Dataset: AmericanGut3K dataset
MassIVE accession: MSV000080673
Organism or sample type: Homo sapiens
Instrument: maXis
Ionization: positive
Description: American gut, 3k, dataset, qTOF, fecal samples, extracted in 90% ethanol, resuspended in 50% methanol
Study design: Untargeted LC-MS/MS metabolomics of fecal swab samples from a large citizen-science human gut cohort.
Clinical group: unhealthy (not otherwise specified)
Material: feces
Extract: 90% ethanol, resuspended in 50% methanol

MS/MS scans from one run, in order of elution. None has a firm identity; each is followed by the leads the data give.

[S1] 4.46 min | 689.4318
87.043 (14, C4H7O2+), 89.060 (32, C4H9O2+), 113.062 (10), 133.084 (18), 143.106 (100, C8H15O2+), 176.079 (9), 320.186 (10), 321.140 (9), 543.329 (9), 617.012 (10)
ID: Best ion formula, uncertain: C32H65O15+. Another ion of the same compound would help confirm this.

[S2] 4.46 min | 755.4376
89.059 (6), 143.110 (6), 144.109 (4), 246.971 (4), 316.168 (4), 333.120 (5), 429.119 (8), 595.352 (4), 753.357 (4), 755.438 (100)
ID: Best ion formula, uncertain: C34H68NaO16+. Another ion of the same compound would help confirm this.

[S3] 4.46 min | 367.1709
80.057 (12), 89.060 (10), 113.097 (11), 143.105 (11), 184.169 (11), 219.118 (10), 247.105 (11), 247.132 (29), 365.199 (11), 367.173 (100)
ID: Best ion formula, uncertain: C17H28NaO7+. This scan alone may not settle the call.

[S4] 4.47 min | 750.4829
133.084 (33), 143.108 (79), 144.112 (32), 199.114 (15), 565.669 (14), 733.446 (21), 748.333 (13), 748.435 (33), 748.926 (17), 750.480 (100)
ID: Best ion formula, uncertain: C34H72NO16+. This scan alone may not settle the call.

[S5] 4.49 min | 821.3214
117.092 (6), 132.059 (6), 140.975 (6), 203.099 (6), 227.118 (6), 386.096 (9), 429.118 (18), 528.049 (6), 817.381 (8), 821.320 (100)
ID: By mass alone: 117.092 C6H13O2+.

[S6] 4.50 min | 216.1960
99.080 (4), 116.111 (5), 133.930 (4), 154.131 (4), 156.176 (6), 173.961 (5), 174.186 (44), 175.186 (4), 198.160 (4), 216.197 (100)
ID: Mass differences fit C2H2O to 174.186. By mass alone: 174.186 C10H24NO+. Formula candidates: C12H26NO2+ (39% of fragment height).

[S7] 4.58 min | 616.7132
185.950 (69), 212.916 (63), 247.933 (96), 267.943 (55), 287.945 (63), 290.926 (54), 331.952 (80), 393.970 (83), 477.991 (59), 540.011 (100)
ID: Likely inorganic or metal-containing ion. This scan alone may not settle the call.

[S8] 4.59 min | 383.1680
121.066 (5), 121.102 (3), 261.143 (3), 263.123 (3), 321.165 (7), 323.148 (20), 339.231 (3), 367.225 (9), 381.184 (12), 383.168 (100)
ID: Best ion formula, uncertain: C17H28NaO8+. This scan alone may not settle the call.

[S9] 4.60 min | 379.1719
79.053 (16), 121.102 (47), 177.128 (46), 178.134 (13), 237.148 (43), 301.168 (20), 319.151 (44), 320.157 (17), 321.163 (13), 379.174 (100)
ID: Best ion formula, uncertain: C18H28NaO7+. This scan alone may not settle the call.

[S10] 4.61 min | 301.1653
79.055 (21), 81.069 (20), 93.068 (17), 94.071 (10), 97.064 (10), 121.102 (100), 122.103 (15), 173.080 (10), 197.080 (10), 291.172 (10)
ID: Best ion formula, uncertain: C15H25O6+.

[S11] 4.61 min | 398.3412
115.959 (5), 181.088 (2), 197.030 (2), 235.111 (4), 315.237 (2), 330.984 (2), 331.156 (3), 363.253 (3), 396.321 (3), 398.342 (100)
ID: Best ion formula, uncertain: C27H44NO+. This scan alone may not settle the call.

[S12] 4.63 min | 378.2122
107.086 (25, C8H11+), 121.101 (100, C9H13+), 122.102 (16), 161.131 (17, C12H17+), 237.153 (29), 241.146 (20, C16H19NO+•), 300.194 (15), 301.166 (63), 319.155 (30), 321.173 (18)
ID: Best ion formula, uncertain: C17H32NO8+.

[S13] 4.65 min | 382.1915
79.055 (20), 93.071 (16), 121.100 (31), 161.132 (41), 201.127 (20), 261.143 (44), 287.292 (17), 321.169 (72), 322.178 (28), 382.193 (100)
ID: Best ion formula, uncertain: C22H25FN3O2+. This scan alone may not settle the call.

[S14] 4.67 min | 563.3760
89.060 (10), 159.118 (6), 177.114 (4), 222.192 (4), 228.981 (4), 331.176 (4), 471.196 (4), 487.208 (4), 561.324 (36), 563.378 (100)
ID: Composition C27H56NaO10+; not identified further. Another ion of the same compound would help confirm this.

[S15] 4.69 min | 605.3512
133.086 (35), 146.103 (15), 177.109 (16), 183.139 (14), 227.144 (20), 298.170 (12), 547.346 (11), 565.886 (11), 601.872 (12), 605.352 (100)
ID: Not annotated.

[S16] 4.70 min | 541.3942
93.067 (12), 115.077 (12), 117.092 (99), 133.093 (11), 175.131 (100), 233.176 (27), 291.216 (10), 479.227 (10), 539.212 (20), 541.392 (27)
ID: Composition C27H57O10+; not identified further. Some main peaks are unassigned, so the spectrum may be mixed.

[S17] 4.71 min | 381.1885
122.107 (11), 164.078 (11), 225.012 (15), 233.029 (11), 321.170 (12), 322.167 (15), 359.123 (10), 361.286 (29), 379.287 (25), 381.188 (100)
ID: Best ion formula, uncertain: C18H30NaO7+. This scan alone may not settle the call.

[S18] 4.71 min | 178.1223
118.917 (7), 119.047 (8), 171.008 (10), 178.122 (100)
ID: Best ion formula, uncertain: C11H16NO+.

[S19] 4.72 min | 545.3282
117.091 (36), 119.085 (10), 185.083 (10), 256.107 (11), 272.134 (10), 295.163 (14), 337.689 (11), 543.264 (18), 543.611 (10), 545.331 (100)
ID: By mass alone: 119.085 C9H11+, 117.091 C6H13O2+.

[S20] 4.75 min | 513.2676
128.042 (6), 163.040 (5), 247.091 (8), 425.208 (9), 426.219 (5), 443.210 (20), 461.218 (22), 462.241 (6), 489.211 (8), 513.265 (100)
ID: No annotation.

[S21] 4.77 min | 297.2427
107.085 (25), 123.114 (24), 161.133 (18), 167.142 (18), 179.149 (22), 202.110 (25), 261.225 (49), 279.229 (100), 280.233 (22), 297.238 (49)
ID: Composition C18H33O3+; not identified further.

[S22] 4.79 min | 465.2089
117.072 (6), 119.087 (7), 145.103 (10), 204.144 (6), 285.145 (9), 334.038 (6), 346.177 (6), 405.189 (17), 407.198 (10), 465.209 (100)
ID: Best ion formula, uncertain: C22H34NaO9+. This scan alone may not settle the call.

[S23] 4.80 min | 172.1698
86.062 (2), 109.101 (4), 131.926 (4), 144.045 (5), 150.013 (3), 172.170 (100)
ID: Composition C10H22NO+; not identified further.

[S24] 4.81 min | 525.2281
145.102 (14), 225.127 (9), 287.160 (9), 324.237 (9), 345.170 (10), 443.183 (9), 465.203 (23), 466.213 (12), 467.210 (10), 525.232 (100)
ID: Best ion formula, uncertain: C24H38NaO11+. This scan alone may not settle the call.

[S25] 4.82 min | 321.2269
89.062 (6), 171.137 (100, C10H19O2+), 172.144 (11)
ID: [M+H]+ of C16H32O6, probably 2-[2-[2-(2-hydroxyethoxy)ethoxy]ethoxy]ethyl octanoate, CCCCCCCC(=O)OCCOCCOCCOCCO. This scan alone may not settle the call.
Structure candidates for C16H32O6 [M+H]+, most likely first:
- 0.74 2-[2-[2-(2-hydroxyethoxy)ethoxy]ethoxy]ethyl octanoate, CCCCCCCC(=O)OCCOCCOCCOCCO
- 0.26 other

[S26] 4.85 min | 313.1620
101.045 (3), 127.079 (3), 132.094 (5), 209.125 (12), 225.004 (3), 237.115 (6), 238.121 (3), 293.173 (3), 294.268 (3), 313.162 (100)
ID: Best ion formula, uncertain: C14H26NaO6+. This scan alone may not settle the call.

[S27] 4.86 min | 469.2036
91.055 (5), 105.072 (5), 147.116 (26, C11H15+), 148.121 (10), 349.161 (7, C17H26NaO6+), 407.202 (5, C20H32NaO7+), 408.215 (6), 409.180 (9, C19H30NaO8+), 467.223 (22), 469.204 (100, C21H34NaO10+ precursor)
ID: Best ion formula, uncertain: C21H34NaO10+.

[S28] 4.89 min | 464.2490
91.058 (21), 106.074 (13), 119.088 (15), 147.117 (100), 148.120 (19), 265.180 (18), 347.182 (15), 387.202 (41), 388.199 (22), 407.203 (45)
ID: Best ion formula, uncertain: C21H38NO10+. This scan alone may not settle the call.

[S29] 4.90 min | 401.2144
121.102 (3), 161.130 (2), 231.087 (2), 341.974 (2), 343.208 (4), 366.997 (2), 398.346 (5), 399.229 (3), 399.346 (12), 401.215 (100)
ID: Composition C18H34NaO8+; not identified further. This scan alone may not settle the call.

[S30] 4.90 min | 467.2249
119.083 (10), 147.116 (49, C11H15+), 148.122 (10), 171.136 (19), 287.161 (9, C16H24NaO3+), 347.180 (9), 349.159 (7), 407.203 (18, C20H32NaO7+), 453.304 (8), 467.225 (100, C22H36NaO9+ precursor)
ID: Best ion formula, uncertain: C22H36NaO9+. This scan alone may not settle the call.
